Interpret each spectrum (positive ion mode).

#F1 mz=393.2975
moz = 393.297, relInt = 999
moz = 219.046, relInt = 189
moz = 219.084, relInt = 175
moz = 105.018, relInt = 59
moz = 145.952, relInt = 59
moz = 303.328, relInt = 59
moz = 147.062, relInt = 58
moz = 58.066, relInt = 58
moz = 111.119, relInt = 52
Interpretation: Composition C22H42NaO4+; not identified further. A better scan would help confirm this. RT 393 s.

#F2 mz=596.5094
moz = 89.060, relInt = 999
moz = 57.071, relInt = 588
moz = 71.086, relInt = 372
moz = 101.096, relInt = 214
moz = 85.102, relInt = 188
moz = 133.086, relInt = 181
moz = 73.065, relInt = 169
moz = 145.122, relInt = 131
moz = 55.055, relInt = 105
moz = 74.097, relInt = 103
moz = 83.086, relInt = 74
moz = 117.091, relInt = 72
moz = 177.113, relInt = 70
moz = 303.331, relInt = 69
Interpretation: Ion C32H70NO8+, likely [M+NH4]+ of C32H66O8; structure open. Likely class: Organooxygen compounds. Estimated probability 0.97. RT 394 s.
Chance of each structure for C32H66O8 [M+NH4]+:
0.24 CCCCCCCCCCCCCCCCCCOCCOCCOCCOCCOCCOCCOCCO
0.11 CCCCCCCCCCCCCCOCCOCCOCCOCCOCCOCCOCCOCCCC (in silico)
0.65 something else
Fragment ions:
m/z 55.055 C4H7+
m/z 57.071 C4H9+
m/z 71.086 C5H11+
m/z 73.065 C4H9O+
m/z 83.086 C6H11+
m/z 85.102 C6H13+
m/z 101.096 C6H13O+
m/z 117.091 C6H13O2+
m/z 145.122 C8H17O2+

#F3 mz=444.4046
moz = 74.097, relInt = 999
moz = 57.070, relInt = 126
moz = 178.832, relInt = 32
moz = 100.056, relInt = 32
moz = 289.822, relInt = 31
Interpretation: Best ion formula, uncertain: C26H54NO4+. Estimated probability 0.54. RT 392 s.
Fragment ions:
m/z 57.070 C4H9+
m/z 74.097 C4H12N+

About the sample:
Organisms in the study include: Botrytis cinerea, Bacillus subtilis
MS platform: Q Exactive HF
Method: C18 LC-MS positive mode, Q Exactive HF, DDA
Study: Botrytis-Bacillus - Interaction
